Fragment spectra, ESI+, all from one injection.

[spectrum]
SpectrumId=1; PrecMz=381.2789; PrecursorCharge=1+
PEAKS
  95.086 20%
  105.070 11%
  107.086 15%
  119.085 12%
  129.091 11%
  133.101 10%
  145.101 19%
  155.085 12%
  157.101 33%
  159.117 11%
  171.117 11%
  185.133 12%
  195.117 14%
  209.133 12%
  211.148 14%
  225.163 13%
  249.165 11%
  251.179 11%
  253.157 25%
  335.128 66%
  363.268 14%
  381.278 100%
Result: Ion formula C26H37O2+; adduct and structure open. Elutes at 3.6 min.
Fragment ions: 381.278 precursor | 363.268 C26H35O+ loss of H2O | 249.165 C19H21+ | 225.163 C17H21+ | 211.148 C16H19+ | 209.133 C16H17+ | 195.117 C15H15+ | 185.133 C14H17+ | 171.117 C13H15+ | 159.117 C12H15+ | 157.101 C12H13+ | 155.085 C12H11+ | 145.101 C11H13+ | 133.101 C10H13+ | 129.091 C7H13O2+ | 119.085 C9H11+ | 107.086 C8H11+ | 105.070 C8H9+ | 95.086 C7H11+

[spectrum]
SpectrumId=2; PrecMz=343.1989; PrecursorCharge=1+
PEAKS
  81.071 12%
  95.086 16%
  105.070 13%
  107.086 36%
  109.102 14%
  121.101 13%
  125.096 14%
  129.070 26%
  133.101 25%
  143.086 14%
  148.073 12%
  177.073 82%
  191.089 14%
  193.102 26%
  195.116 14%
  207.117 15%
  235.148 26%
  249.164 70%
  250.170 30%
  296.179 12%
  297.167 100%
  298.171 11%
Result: By mass alone: 143.086 C11H11+, 133.101 C10H13+, 129.070 C10H9+, 125.096 C8H13O+, 121.101 C9H13+, 109.102 C8H13+, 107.086 C8H11+, 105.070 C8H9+, 95.086 C7H11+, 81.071 C6H9+. Elutes at 4.9 min.

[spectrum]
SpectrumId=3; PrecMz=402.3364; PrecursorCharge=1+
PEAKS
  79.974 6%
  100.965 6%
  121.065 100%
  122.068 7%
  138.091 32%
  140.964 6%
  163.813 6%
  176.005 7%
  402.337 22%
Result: A weak lead: FA 18:1 amide of tyramine, C26H43NO2, [M+H]+. Elutes at 8.0 min.
Fragment ions: 402.337 precursor | 138.091 C8H12NO+ | 121.065 C8H9O+

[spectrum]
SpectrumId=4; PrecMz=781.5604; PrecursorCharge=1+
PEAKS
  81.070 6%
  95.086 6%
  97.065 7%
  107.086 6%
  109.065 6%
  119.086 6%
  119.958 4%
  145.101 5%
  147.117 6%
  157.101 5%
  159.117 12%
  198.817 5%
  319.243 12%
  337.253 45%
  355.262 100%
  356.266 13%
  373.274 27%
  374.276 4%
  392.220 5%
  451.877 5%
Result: Ion formula C48H77O8+; adduct and structure open. Elutes at 5.3 min.

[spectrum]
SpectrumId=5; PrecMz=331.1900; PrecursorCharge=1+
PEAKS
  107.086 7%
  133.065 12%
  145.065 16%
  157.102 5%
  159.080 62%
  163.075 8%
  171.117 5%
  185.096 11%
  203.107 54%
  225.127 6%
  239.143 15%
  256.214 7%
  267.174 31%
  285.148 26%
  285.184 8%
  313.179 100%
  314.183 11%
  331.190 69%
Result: [M+H]+ of C20H26O4; probably 15-Hydroxy-7-oxodehydroabietic acid, CC(C)(O)c1ccc2c(c1)C(=O)CC1C(C)(C(=O)O)CCCC21C or a near isomer. Class: Prenol lipids. Elutes at 4.6 min.
Fragment ions: 331.190 precursor | 313.179 C20H25O3+ loss of H2O | 267.174 C19H23O+ loss of CH2O2 + H2O | 239.143 C17H19O+ loss of C3H8O3 | 225.127 C16H17O+ | 203.107 C13H15O2+ | 185.096 C13H13O+ | 171.117 C13H15+ | 163.075 C10H11O2+ | 159.080 C11H11O+ | 157.102 C12H13+ | 145.065 C10H9O+ | 133.065 C9H9O+ | 107.086 C8H11+
Candidates for C20H26O4 [M+H]+, with the chance of each: 15-Hydroxy-7-oxodehydroabietic acid, CC(C)(O)c1ccc2c(c1)C(=O)CC1C(C)(C(=O)O)CCCC21C 47% | CC(CO)c1ccc2c(c1)C(=O)CC1C(C)(C(=O)O)CCCC21C (in silico) 3% | none of these 50%

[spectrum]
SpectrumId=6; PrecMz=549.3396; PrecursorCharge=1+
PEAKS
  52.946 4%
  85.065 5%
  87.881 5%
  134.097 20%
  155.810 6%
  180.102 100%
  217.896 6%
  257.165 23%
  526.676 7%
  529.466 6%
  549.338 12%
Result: By mass alone: 134.097 C9H12N+, 85.065 C5H9O+. Elutes at 5.1 min.

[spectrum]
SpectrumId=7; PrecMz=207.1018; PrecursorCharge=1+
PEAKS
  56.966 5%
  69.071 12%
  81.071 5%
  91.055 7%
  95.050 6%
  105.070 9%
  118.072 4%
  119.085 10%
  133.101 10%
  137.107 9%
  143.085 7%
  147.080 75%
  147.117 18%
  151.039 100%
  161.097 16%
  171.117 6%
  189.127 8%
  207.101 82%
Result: Ion formula C12H15O3+; adduct and structure open. A better scan would help confirm this. Elutes at 3.0 min.
Fragment ions: 207.101 precursor | 161.097 C11H13O+ loss of CH2O2 | 151.039 C8H7O3+ loss of C4H8 | 147.080 C10H11O+ loss of C2H4O2 | 143.085 C11H11+ loss of CH2O2 + H2O | 133.101 C10H13+ loss of C2H2O3 | 119.085 C9H11+ loss of C3H4O3 | 105.070 C8H9+ | 95.050 C6H7O+ | 91.055 C7H7+ | 81.071 C6H9+ | 69.071 C5H9+

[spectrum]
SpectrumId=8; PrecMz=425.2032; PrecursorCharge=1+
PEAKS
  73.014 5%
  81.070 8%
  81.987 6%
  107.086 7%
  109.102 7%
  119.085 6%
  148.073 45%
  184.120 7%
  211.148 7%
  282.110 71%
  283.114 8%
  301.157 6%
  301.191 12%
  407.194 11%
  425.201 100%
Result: Mass differences fit H2O to 407.194. By mass alone: 119.085 C9H11+, 109.102 C8H13+, 81.070 C6H9+. Elutes at 4.1 min.

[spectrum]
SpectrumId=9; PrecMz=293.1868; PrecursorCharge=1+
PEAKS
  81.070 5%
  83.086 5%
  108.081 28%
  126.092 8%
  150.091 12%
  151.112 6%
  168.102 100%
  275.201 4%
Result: Best ion formula, uncertain: C16H25N2O3+. A better scan would help confirm this. Elutes at 4.3 min.
Fragment ions: 168.102 C9H14NO2+ | 151.112 C10H15O+ | 150.091 C9H12NO+ | 126.092 C7H12NO+ | 108.081 C7H10N+ | 83.086 C6H11+ | 81.070 C6H9+

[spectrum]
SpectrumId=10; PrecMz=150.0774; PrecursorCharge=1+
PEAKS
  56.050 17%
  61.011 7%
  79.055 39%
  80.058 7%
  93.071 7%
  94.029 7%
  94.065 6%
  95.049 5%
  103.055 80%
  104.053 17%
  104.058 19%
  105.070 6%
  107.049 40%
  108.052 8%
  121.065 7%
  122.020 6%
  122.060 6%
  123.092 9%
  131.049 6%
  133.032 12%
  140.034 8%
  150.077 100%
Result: Likely formula C6H7N5 ([M+H]+, ion C6H8N5+). Elutes at 0.5 min.

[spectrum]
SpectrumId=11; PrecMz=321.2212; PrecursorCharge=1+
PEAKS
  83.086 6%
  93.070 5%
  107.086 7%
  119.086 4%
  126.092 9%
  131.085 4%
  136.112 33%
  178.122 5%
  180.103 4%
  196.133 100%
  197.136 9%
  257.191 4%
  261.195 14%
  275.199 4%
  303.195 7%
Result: Best ion formula, uncertain: C23H29O+. A better scan would help confirm this. Much of the strong signal is not assigned to this ion. Elutes at 4.3 min.

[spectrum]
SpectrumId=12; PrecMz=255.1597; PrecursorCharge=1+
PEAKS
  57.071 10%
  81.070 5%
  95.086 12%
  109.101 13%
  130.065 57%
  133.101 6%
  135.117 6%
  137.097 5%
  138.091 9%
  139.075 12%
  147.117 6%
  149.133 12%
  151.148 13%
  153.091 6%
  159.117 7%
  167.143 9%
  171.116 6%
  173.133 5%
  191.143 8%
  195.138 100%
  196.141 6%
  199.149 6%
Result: Likely formula C14H22O4 ([M+H]+, ion C14H23O4+). A better scan would help confirm this. Elutes at 4.8 min.
Fragment ions: 195.138 C12H19O2+ loss of C2H4O2 | 191.143 C13H19O+ loss of CH2O2 + H2O | 173.133 C13H17+ loss of CH6O4 | 167.143 C11H19O+ loss of C3H4O3 | 159.117 C12H15+ loss of C2H8O4 | 153.091 C9H13O2+ | 151.148 C11H19+ | 149.133 C11H17+ | 147.117 C11H15+ | 139.075 C8H11O2+ | 137.097 C9H13O+ | 135.117 C10H15+ | 133.101 C10H13+ | 109.101 C8H13+ | 95.086 C7H11+ | 81.070 C6H9+ | 57.071 C4H9+

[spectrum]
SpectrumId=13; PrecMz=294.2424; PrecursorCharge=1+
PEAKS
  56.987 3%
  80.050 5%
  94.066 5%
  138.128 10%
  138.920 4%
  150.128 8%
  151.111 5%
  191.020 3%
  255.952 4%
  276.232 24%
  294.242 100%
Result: Likely formula C18H31NO2 ([M+H]+, ion C18H32NO2+). Elutes at 6.8 min.

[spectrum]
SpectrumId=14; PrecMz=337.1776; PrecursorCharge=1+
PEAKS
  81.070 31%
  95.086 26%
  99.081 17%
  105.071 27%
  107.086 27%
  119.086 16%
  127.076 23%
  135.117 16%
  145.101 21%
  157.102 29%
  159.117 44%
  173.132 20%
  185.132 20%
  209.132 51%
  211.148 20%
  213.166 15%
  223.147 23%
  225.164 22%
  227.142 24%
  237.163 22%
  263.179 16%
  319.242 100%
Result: Best ion formula, uncertain: C20H26NaO3+. A better scan would help confirm this. Elutes at 4.5 min.
Fragment ions: 263.179 C20H23+ loss of H3NaO3 | 225.164 C17H21+ | 211.148 C16H19+ | 209.132 C16H17+ | 185.132 C14H17+ | 173.132 C13H17+ | 159.117 C12H15+ | 157.102 C12H13+ | 145.101 C11H13+ | 135.117 C10H15+ | 127.076 C7H11O2+ | 119.086 C9H11+ | 107.086 C8H11+ | 105.071 C8H9+ | 99.081 C6H11O+ | 95.086 C7H11+ | 81.070 C6H9+
Candidates for C20H26O3 [M+Na]+, with the chance of each: 4-Oxoretinoic acid, CC(C=CC1=C(C)C(=O)CCC1(C)C)=CC=CC(C)=CC(=O)O 7% | Estradiol acetate, CC(=O)Oc1ccc2c(c1)CCC1C2CCC2(C)C(O)CCC12 5% | none of these 88%

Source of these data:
Species: Rattus norvegicus
Instrument: Q Exactive
Material: feces
Latitude and longitude as deposited: 42.06 N, 87.67 W
Extract: methanol-water methanol-water (1:1)
Treatment: prebiotic diet (GOS and polydextrose)
Method: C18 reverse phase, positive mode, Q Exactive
Strain: Sprague Dawley
Time: time point 2
Data set: ONR Primary - Stool and Plasma
